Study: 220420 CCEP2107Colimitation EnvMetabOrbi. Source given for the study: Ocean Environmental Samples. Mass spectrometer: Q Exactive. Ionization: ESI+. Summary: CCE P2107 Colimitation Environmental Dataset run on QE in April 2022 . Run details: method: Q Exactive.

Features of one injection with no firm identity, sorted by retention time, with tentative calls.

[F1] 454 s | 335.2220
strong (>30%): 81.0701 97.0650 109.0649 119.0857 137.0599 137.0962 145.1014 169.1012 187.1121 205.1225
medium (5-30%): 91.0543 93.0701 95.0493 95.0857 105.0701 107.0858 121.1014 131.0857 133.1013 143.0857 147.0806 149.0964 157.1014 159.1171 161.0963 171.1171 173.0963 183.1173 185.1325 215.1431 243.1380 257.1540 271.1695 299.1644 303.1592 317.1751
Ion C20H31O4+, likely [M+H]+ of C20H30O4; structure open.
Assigned peaks: m/z 271.1695 C18H23O2+ (C2H8O2 lost) | m/z 257.1540 C17H21O2+ (C3H10O2 lost) | m/z 215.1431 C15H19O+ | m/z 205.1225 C13H17O2+ | m/z 187.1121 C13H15O+ | m/z 185.1325 C14H17+ | m/z 183.1173 C14H15+ | m/z 173.0963 C12H13O+ | m/z 171.1171 C13H15+ | m/z 169.1012 C13H13+ | m/z 161.0963 C11H13O+ | m/z 159.1171 C12H15+ | m/z 157.1014 C12H13+ | m/z 149.0964 C10H13O+ | m/z 147.0806 C10H11O+ | m/z 145.1014 C11H13+ | m/z 143.0857 C11H11+ | m/z 137.0962 C9H13O+ | m/z 137.0599 C8H9O2+ | m/z 133.1013 C10H13+ | m/z 131.0857 C10H11+ | m/z 121.1014 C9H13+ | m/z 119.0857 C9H11+ | m/z 109.0649 C7H9O+ | m/z 107.0858 C8H11+ | m/z 105.0701 C8H9+ | m/z 97.0650 C6H9O+ | m/z 95.0857 C7H11+ | m/z 95.0493 C6H7O+ | m/z 93.0701 C7H9+ | m/z 91.0543 C7H7+ | m/z 81.0701 C6H9+

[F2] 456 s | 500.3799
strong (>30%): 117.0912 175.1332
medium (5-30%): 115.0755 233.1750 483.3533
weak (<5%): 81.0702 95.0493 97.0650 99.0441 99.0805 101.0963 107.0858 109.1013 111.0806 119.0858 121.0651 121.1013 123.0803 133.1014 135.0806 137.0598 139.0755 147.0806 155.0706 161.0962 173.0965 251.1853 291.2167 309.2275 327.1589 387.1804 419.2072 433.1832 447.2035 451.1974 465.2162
[M+NH4]+ of C24H50O9, probably PPG (8), CC(O)COC(C)COC(C)COC(C)COC(C)COC(C)COC(C)COC(C)CO. Class: Organooxygen compounds.
Chance of each structure for C24H50O9 [M+NH4]+: PPG (8), CC(O)COC(C)COC(C)COC(C)COC(C)COC(C)COC(C)COC(C)CO, p=0.74 | OCCCOCCCOCCCOCCCOCCCOCCCOCCCOCCCO, p=0.05 | CC(O)COC(C)COC(C)COC(C)COCC(C)OCC(C)OCC(C)OCC(C)O, p=0.04 | not listed, p=0.17
Assigned peaks: m/z 483.3533 C24H51O9+ (NH3 lost) | m/z 233.1750 C12H25O4+ | m/z 175.1332 C9H19O3+ | m/z 117.0912 C6H13O2+ | m/z 115.0755 C6H11O2+ | m/z 101.0963 C6H13O+ | m/z 99.0805 C6H11O+

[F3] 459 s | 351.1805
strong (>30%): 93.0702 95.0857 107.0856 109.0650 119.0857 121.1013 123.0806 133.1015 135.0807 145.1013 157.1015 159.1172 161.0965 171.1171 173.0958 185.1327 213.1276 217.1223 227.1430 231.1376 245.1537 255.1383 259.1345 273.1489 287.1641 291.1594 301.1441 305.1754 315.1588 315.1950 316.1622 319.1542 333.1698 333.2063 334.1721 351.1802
Ion C19H27O6+, likely [M+H]+ of C19H26O6; structure open.
Assigned peaks: m/z 351.1802 precursor | m/z 333.1698 C19H25O5+ (H2O lost) | m/z 319.1542 C18H23O5+ (CH4O lost) | m/z 315.1588 C19H23O4+ (2 H2O lost) | m/z 305.1754 C18H25O4+ (CH2O2 lost) | m/z 301.1441 C18H21O4+ (CH6O2 lost) | m/z 291.1594 C17H23O4+ (C2H4O2 lost) | m/z 287.1641 C18H23O3+ (CH2O2 + H2O lost) | m/z 273.1489 C17H21O3+ (C2H6O3 lost) | m/z 255.1383 C17H19O2+ (C2H8O4 lost) | m/z 245.1537 C16H21O2+ | m/z 231.1376 C15H19O2+ | m/z 227.1430 C16H19O+ | m/z 217.1223 C14H17O2+ | m/z 213.1276 C15H17O+ | m/z 185.1327 C14H17+ | m/z 173.0958 C12H13O+ | m/z 171.1171 C13H15+ | m/z 161.0965 C11H13O+ | m/z 159.1172 C12H15+ | m/z 157.1015 C12H13+ | m/z 145.1013 C11H13+ | m/z 135.0807 C9H11O+ | m/z 133.1015 C10H13+ | m/z 123.0806 C8H11O+ | m/z 121.1013 C9H13+ | m/z 119.0857 C9H11+ | m/z 109.0650 C7H9O+ | m/z 107.0856 C8H11+ | m/z 95.0857 C7H11+ | m/z 93.0702 C7H9+

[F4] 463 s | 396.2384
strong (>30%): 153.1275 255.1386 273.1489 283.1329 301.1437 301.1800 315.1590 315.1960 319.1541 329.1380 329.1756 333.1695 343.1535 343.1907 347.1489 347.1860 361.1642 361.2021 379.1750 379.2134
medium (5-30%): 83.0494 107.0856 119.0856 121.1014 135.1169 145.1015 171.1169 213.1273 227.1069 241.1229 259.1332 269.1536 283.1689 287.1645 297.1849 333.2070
Ion C21H34NO6+, likely [M+NH4]+ of C21H30O6; structure open.
Assigned peaks: m/z 361.2021 C21H29O5+ (H2O + NH3 lost) | m/z 347.1860 C20H27O5+ (CH7NO lost) | m/z 343.1907 C21H27O4+ (2 H2O + NH3 lost) | m/z 333.2070 C20H29O4+ (CH5NO2 lost) | m/z 333.1695 C19H25O5+ (C2H9NO lost) | m/z 329.1756 C20H25O4+ (CH9NO2 lost) | m/z 319.1541 C18H23O5+ (C3H11NO lost) | m/z 315.1960 C20H27O3+ (CH7NO3 lost) | m/z 315.1590 C19H23O4+ (C2H11NO2 lost) | m/z 301.1800 C19H25O3+ (C2H9NO3 lost) | m/z 301.1437 C18H21O4+ (C3H13NO2 lost) | m/z 297.1849 C20H25O2+ (CH9NO4 lost) | m/z 287.1645 C18H23O3+ | m/z 283.1689 C19H23O2+ | m/z 283.1329 C18H19O3+ | m/z 269.1536 C18H21O2+ | m/z 213.1273 C15H17O+ | m/z 171.1169 C13H15+ | m/z 153.1275 C10H17O+ | m/z 145.1015 C11H13+ | m/z 135.1169 C10H15+ | m/z 121.1014 C9H13+ | m/z 119.0856 C9H11+ | m/z 107.0856 C8H11+ | m/z 83.0494 C5H7O+

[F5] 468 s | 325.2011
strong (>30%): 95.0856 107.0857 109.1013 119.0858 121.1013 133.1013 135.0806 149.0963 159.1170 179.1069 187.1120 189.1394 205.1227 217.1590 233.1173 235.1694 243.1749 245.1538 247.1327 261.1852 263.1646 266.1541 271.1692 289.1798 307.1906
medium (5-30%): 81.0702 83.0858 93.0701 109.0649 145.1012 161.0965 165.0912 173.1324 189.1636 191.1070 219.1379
Ion C18H29O5+, likely [M+H]+ of C18H28O5; structure open.
Assigned peaks: m/z 307.1906 C18H27O4+ (H2O lost) | m/z 289.1798 C18H25O3+ (2 H2O lost) | m/z 271.1692 C18H23O2+ (3 H2O lost) | m/z 263.1646 C16H23O3+ (C2H6O2 lost) | m/z 261.1852 C17H25O2+ (CH2O2 + H2O lost) | m/z 247.1327 C15H19O3+ (C3H10O2 lost) | m/z 245.1538 C16H21O2+ (C2H8O3 lost) | m/z 243.1749 C17H23O+ (CH6O4 lost) | m/z 235.1694 C15H23O2+ (C3H6O3 lost) | m/z 219.1379 C14H19O2+ | m/z 217.1590 C15H21O+ | m/z 205.1227 C13H17O2+ | m/z 191.1070 C12H15O2+ | m/z 189.1636 C14H21+ | m/z 179.1069 C11H15O2+ | m/z 173.1324 C13H17+ | m/z 165.0912 C10H13O2+ | m/z 161.0965 C11H13O+ | m/z 159.1170 C12H15+ | m/z 149.0963 C10H13O+ | m/z 145.1012 C11H13+ | m/z 135.0806 C9H11O+ | m/z 133.1013 C10H13+ | m/z 121.1013 C9H13+ | m/z 119.0858 C9H11+ | m/z 109.1013 C8H13+ | m/z 109.0649 C7H9O+ | m/z 107.0857 C8H11+ | m/z 95.0856 C7H11+ | m/z 93.0701 C7H9+ | m/z 83.0858 C6H11+ | m/z 81.0702 C6H9+

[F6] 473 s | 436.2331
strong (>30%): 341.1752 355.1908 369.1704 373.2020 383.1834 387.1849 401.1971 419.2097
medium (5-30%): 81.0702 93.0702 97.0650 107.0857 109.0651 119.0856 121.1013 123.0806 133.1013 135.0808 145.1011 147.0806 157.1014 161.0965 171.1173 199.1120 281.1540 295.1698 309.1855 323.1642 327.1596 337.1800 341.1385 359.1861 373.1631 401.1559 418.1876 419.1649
Ion C23H34NO7+, likely [M+NH4]+ of C23H30O7; structure open.
Assigned peaks: m/z 401.1971 C23H29O6+ (H2O + NH3 lost) | m/z 373.2020 C22H29O5+ (CH5NO2 lost) | m/z 369.1704 C22H25O5+ (CH9NO2 lost) | m/z 359.1861 C21H27O5+ (C2H7NO2 lost) | m/z 355.1908 C22H27O4+ (CH7NO3 lost) | m/z 341.1752 C21H25O4+ (C2H9NO3 lost) | m/z 341.1385 C20H21O5+ (C3H13NO2 lost) | m/z 337.1800 C22H25O3+ (CH9NO4 lost) | m/z 327.1596 C20H23O4+ | m/z 323.1642 C21H23O3+ | m/z 309.1855 C21H25O2+ | m/z 295.1698 C20H23O2+ | m/z 199.1120 C14H15O+ | m/z 171.1173 C13H15+ | m/z 161.0965 C11H13O+ | m/z 157.1014 C12H13+ | m/z 147.0806 C10H11O+ | m/z 145.1011 C11H13+ | m/z 135.0808 C9H11O+ | m/z 133.1013 C10H13+ | m/z 123.0806 C8H11O+ | m/z 121.1013 C9H13+ | m/z 119.0856 C9H11+ | m/z 109.0651 C7H9O+ | m/z 107.0857 C8H11+ | m/z 97.0650 C6H9O+ | m/z 93.0702 C7H9+ | m/z 81.0702 C6H9+

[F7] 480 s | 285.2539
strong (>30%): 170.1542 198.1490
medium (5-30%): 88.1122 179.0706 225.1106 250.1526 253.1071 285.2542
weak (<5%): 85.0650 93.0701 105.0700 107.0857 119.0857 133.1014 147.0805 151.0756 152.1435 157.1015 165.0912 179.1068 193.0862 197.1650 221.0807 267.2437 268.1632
Ion C16H33N2O2+, likely [M+H]+ of C16H32N2O2; structure open.
Assigned peaks: m/z 285.2542 precursor | m/z 198.1490 C11H20NO2+ (C5H13N lost) | m/z 197.1650 C11H21N2O+ (C5H12O lost) | m/z 170.1542 C10H20NO+ | m/z 88.1122 C5H14N+

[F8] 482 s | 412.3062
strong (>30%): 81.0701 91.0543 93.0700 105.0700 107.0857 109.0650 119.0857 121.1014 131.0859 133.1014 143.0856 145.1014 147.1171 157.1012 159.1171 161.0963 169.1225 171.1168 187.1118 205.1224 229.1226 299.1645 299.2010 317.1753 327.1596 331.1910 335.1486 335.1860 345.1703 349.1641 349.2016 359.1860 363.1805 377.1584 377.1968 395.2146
Ion C23H42NO5+, likely [M+NH4]+ of C23H38O5; structure open.
Assigned peaks: m/z 299.2010 C20H27O2+ | m/z 205.1224 C13H17O2+ | m/z 187.1118 C13H15O+ | m/z 171.1168 C13H15+ | m/z 169.1225 C10H17O2+ | m/z 161.0963 C11H13O+ | m/z 159.1171 C12H15+ | m/z 157.1012 C12H13+ | m/z 147.1171 C11H15+ | m/z 145.1014 C11H13+ | m/z 143.0856 C11H11+ | m/z 133.1014 C10H13+ | m/z 131.0859 C10H11+ | m/z 121.1014 C9H13+ | m/z 119.0857 C9H11+ | m/z 109.0650 C7H9O+ | m/z 107.0857 C8H11+ | m/z 105.0700 C8H9+ | m/z 93.0700 C7H9+ | m/z 91.0543 C7H7+ | m/z 81.0701 C6H9+

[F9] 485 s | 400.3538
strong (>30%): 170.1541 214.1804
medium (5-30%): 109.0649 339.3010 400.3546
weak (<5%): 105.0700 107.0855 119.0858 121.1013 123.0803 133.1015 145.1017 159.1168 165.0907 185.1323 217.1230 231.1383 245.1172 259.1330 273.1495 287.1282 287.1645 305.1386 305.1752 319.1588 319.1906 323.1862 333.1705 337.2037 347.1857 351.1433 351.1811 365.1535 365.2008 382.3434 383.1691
Ion C22H46N3O3+, likely [M+H]+ of C22H45N3O3; structure open.
Chance of each structure for C22H45N3O3 [M+H]+: CCCCCCCC(=O)NCCN(CCO)CCNC(=O)CCCCCCC, p=0.25 | not listed, p=0.75
Assigned peaks: m/z 400.3546 precursor | m/z 339.3010 C20H39N2O2+ (C2H7NO lost) | m/z 214.1804 C12H24NO2+ | m/z 170.1541 C10H20NO+ | m/z 109.0649 C7H9O+

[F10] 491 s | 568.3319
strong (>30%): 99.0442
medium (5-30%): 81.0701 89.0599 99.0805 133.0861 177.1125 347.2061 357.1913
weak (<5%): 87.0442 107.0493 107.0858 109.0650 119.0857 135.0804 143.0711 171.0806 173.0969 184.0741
Ion C26H50NO12+, likely [M+NH4]+ of C26H46O12; structure open.
Assigned peaks: m/z 347.2061 C17H31O7+ | m/z 177.1125 C8H17O4+ | m/z 171.0806 C12H11O+ | m/z 133.0861 C6H13O3+ | m/z 99.0805 C6H11O+ | m/z 99.0442 C5H7O2+ | m/z 89.0599 C4H9O2+ | m/z 87.0442 C4H7O2+ | m/z 81.0701 C6H9+

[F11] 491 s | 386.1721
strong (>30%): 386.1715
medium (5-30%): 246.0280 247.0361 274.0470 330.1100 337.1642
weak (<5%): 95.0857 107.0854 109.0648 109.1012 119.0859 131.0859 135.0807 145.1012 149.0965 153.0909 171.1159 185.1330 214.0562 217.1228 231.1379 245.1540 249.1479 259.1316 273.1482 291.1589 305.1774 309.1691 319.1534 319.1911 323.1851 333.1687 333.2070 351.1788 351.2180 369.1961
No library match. No formula scored well. Mass differences fit C4H8 to 330.1100. By mass alone: 149.0965 C10H13O+, 145.1012 C11H13+, 135.0807 C9H11O+, 131.0859 C10H11+, 119.0859 C9H11+, 109.1012 C8H13+, 109.0648 C7H9O+, 107.0854 C8H11+, 95.0857 C7H11+.

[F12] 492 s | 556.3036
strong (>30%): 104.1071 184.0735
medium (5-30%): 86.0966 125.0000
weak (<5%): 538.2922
Ion C28H47NO8P+, likely [M+H]+ of C28H46NO8P; structure open. Class: Glycerophospholipids.
Assigned peaks: m/z 538.2922 C28H45NO7P+ (H2O lost) | m/z 184.0735 C5H15NO4P+ | m/z 125.0000 C2H6O4P+ | m/z 104.1071 C5H14NO+ | m/z 86.0966 C5H12N+

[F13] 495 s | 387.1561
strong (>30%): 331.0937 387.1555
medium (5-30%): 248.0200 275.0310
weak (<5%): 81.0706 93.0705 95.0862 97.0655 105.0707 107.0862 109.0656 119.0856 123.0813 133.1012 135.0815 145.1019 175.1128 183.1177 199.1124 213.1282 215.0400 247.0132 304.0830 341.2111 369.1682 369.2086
Best ion formula, uncertain: C21H27N2OS2+.
Assigned peaks: m/z 387.1555 precursor | m/z 331.0937 C17H19N2OS2+ (C4H8 lost) | m/z 275.0310 C13H11N2OS2+ | m/z 248.0200 C12H10NOS2+ | m/z 215.0400 C12H9NOS+•

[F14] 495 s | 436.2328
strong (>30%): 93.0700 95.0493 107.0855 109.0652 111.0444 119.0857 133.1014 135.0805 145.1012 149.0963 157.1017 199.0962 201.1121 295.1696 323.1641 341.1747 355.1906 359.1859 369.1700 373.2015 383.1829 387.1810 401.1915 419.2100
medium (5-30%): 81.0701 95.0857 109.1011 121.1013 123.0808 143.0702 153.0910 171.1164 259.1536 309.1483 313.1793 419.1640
Best ion formula, uncertain: C23H34NO7+.
Assigned peaks: m/z 387.1810 C22H27O6+ (CH7NO lost) | m/z 373.2015 C22H29O5+ (CH5NO2 lost) | m/z 369.1700 C22H25O5+ (CH9NO2 lost) | m/z 359.1859 C21H27O5+ (C2H7NO2 lost) | m/z 355.1906 C22H27O4+ (CH7NO3 lost) | m/z 341.1747 C21H25O4+ (C2H9NO3 lost) | m/z 323.1641 C21H23O3+ | m/z 313.1793 C20H25O3+ | m/z 309.1483 C20H21O3+ | m/z 295.1696 C20H23O2+ | m/z 259.1536 C13H23O5+ | m/z 201.1121 C10H17O4+ | m/z 199.0962 C10H15O4+ | m/z 171.1164 C13H15+ | m/z 157.1017 C12H13+ | m/z 153.0910 C9H13O2+ | m/z 149.0963 C10H13O+ | m/z 145.1012 C11H13+ | m/z 143.0702 C7H11O3+ | m/z 135.0805 C9H11O+ | m/z 133.1014 C10H13+ | m/z 123.0808 C8H11O+ | m/z 121.1013 C9H13+ | m/z 119.0857 C9H11+ | m/z 111.0444 C6H7O2+ | m/z 109.1011 C8H13+ | m/z 109.0652 C7H9O+ | m/z 107.0855 C8H11+ | m/z 95.0857 C7H11+ | m/z 95.0493 C6H7O+ | m/z 93.0700 C7H9+ | m/z 81.0701 C6H9+

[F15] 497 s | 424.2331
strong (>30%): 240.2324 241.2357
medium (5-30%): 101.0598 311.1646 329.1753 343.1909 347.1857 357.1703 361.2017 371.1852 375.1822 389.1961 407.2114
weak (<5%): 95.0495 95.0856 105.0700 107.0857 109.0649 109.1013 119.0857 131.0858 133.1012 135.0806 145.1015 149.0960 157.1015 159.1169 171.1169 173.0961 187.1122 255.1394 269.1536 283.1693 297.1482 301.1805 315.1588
Composition C22H34NO7+; not identified further. Much of the strong signal is not assigned to this ion.
